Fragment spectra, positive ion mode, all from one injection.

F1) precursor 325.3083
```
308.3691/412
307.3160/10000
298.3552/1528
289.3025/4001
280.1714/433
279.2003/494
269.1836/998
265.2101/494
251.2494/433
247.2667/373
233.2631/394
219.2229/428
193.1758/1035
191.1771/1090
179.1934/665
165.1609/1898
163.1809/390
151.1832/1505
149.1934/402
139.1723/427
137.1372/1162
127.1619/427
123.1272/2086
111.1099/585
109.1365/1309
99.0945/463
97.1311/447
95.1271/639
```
Ion formula probably C21H41O2+. This scan alone may not settle the call. Much of the strong signal is not assigned to this ion. Elutes at 21.3 min.

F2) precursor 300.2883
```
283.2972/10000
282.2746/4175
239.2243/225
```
Ion formula C18H38NO2+; adduct and structure open. Much of the strong signal is not assigned to this ion. Elutes at 21.6 min.

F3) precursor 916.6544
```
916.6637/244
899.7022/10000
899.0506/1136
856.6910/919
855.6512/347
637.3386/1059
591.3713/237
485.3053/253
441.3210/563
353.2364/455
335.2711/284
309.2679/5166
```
Ion formula probably C46H94NO16+. This scan alone may not settle the call. Much of the strong signal is not assigned to this ion. Elutes at 21.8 min.

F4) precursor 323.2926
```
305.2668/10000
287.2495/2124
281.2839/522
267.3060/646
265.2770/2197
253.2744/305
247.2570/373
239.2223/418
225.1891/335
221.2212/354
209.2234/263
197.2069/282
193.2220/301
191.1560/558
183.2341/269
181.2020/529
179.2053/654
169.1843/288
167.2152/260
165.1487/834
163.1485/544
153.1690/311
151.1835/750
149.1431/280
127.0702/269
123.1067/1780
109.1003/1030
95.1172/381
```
Ion formula probably C21H39O2+. This scan alone may not settle the call. Much of the strong signal is not assigned to this ion. Elutes at 21.7 min.

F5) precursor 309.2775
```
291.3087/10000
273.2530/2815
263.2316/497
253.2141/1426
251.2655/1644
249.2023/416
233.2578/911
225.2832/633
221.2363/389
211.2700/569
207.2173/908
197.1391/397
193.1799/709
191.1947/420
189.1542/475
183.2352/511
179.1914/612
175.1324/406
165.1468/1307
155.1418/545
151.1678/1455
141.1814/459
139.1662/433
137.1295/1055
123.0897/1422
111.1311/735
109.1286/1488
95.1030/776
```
Ion formula probably C20H37O2+. Much of the strong signal is not assigned to this ion. Elutes at 22.0 min.

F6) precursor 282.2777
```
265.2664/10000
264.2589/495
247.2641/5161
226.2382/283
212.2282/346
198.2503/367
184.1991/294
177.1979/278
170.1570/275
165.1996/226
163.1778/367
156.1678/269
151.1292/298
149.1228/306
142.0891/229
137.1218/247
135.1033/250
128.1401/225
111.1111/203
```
Ion formula C18H36NO+; adduct and structure open. This scan alone may not settle the call. Much of the strong signal is not assigned to this ion. Elutes at 22.1 min.

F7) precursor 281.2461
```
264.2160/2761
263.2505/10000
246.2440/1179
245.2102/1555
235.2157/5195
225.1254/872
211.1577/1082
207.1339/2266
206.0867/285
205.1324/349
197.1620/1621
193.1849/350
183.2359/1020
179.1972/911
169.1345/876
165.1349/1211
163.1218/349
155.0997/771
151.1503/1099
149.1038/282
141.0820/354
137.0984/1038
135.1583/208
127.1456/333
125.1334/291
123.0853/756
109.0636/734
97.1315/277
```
Ion formula C18H33O2+; adduct and structure open. This scan alone may not settle the call. Much of the strong signal is not assigned to this ion. Elutes at 22.1 min.

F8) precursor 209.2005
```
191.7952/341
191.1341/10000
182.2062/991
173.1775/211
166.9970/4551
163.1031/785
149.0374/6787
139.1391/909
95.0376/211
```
Ion formula C13H25N2+; adduct and structure open. This scan alone may not settle the call. Much of the strong signal is not assigned to this ion. Elutes at 21.7 min.

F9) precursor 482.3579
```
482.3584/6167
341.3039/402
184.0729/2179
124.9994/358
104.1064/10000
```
Likely the lipid LPC O-16:0 (C24H52NO6P, [M+H]+). (p = 0.83). Elutes at 21.3 min.
Peak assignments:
  104.1064: C5H14NO+
  184.0729: C5H15NO4P+
  341.3039: C21H41O3+
  482.3584: C24H53NO6P+ precursor

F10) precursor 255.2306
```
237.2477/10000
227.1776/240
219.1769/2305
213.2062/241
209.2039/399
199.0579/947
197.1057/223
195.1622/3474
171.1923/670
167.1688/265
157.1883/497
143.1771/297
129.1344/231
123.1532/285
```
Ion formula probably C16H31O2+. This scan alone may not settle the call. Much of the strong signal is not assigned to this ion. Elutes at 22.1 min.

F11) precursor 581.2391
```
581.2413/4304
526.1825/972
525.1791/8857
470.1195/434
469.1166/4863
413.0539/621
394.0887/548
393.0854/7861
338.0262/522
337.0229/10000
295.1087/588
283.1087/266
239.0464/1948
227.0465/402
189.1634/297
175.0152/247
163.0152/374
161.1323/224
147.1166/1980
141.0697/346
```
Mass differences fit C4H8 to 525.1791. Low-mass fragments fit 147.1166 C11H15+. Tentative formulas, best first: C23H42NaO15+ (score 0.24, explains 91%). Elutes at 21.6 min.

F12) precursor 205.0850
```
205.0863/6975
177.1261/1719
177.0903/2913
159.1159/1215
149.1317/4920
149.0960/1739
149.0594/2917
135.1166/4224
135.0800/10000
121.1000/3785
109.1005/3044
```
Ion formula probably C12H13O3+. (p = 0.71). Elutes at 21.5 min.
Peak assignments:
  121.1000: C9H13+ loss of C3O3
  135.0800: C9H11O+ loss of C3H2O2
  149.0594: C9H9O2+ loss of C3H4O
  149.0960: C10H13O+ loss of C2O2
  177.0903: C11H13O2+ loss of CO
  205.0863: C12H13O3+ precursor

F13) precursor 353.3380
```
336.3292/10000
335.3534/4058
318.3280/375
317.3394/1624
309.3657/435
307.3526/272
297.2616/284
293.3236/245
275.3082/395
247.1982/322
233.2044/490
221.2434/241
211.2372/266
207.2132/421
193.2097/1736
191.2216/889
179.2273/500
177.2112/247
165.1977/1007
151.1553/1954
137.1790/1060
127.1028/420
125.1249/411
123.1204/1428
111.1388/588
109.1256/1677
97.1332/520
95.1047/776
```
Ion formula probably C23H45O2+. This scan alone may not settle the call. Much of the strong signal is not assigned to this ion. Elutes at 21.6 min.

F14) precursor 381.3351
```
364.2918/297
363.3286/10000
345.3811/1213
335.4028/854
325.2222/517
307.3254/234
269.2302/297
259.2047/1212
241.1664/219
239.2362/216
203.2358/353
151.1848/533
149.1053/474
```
Ion formula C24H45O3+; adduct and structure open. This scan alone may not settle the call. Elutes at 22.0 min.

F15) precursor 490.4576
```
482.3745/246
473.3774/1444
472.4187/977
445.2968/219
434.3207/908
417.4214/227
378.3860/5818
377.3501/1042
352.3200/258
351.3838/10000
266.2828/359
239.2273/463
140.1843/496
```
Likely formula C28H55N7 ([M+H]+, ion C28H56N7+). This scan alone may not settle the call. (p = 0.90). Elutes at 21.5 min.
Peak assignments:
  377.3501: C22H43N5+•

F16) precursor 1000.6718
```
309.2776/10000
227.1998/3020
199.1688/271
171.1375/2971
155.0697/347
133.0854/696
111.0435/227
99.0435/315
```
Low-mass fragments fit 171.1375 C10H19O2+, 133.0854 C6H13O3+. Elutes at 22.2 min.

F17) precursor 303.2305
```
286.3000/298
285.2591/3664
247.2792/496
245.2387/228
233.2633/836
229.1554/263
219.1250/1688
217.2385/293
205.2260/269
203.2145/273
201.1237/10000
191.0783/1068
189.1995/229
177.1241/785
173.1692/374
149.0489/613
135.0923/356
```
Ion formula probably C20H31O2+. This scan alone may not settle the call. Much of the strong signal is not assigned to this ion. Elutes at 21.4 min.

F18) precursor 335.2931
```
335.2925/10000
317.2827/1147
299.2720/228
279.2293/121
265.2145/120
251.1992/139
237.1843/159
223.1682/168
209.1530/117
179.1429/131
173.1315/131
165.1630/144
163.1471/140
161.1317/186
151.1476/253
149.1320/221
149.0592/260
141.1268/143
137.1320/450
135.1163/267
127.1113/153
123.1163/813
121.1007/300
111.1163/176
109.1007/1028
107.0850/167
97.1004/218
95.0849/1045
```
Likely formula C22H38O2 ([M+H]+, ion C22H39O2+). Likely class: Fatty Acyls. (p = 0.84). Elutes at 21.5 min.
Peak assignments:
  95.0849: C7H11+
  97.1004: C7H13+
  107.0850: C8H11+
  109.1007: C8H13+
  111.1163: C8H15+
  121.1007: C9H13+
  123.1163: C9H15+
  127.1113: C8H15O+
  135.1163: C10H15+
  137.1320: C10H17+
  141.1268: C9H17O+
  149.1320: C11H17+
  151.1476: C11H19+
  161.1317: C12H17+
  163.1471: C12H19+
  165.1630: C12H21+
  173.1315: C13H17+
  179.1429: C12H19O+
  209.1530: C13H21O2+
  223.1682: C14H23O2+
  237.1843: C15H25O2+ loss of C7H14
  251.1992: C16H27O2+ loss of C6H12
  265.2145: C17H29O2+ loss of C5H10
  279.2293: C18H31O2+ loss of C4H8
  299.2720: C22H35+ loss of 2 H2O
  317.2827: C22H37O+ loss of H2O
  335.2925: C22H39O2+ precursor

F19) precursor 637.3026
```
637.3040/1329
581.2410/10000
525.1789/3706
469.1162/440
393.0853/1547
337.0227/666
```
Mass differences fit C4H8 to 581.2410. Tentative formulas, best first: C29H49O15+ (score 0.78, explains 92%). Top candidate: [M+H]+ of C29H48O15. Under C29H49O15+: assigned ions: 581.2410 C25H41O15+, 525.1789 C21H33O15+, 469.1162 C17H25O15+, 393.0853 C11H21O15+, 337.0227 C7H13O15+. Elutes at 21.9 min.

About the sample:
Organism: Homo sapiens
MS platform: LTQ Orbitrap Velos
Preparation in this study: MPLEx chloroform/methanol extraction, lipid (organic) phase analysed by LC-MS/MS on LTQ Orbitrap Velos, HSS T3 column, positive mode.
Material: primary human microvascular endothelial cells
Time: 0 h
Method: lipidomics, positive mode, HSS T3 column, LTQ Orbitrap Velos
Treatment: icMERS-CoV infection
Extract: MPLEx chloroform phase (lipids)
Data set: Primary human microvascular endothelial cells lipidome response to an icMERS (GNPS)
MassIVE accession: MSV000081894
